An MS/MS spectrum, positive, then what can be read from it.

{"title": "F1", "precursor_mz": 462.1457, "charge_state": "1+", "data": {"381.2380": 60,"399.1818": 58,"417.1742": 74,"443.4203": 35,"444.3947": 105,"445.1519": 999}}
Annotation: Reads as siloxane background ion. This scan alone may not settle the call. Eluted at 959 s.

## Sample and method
Sample origin: Mus musculus
Mass spectrometer: LTQ Orbitrap Velos Pro
Time: 2 days
Material: lung
Method: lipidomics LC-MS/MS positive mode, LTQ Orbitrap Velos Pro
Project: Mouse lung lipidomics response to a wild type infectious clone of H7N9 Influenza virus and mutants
Tags: omics, lipidomics, H7N9
MassIVE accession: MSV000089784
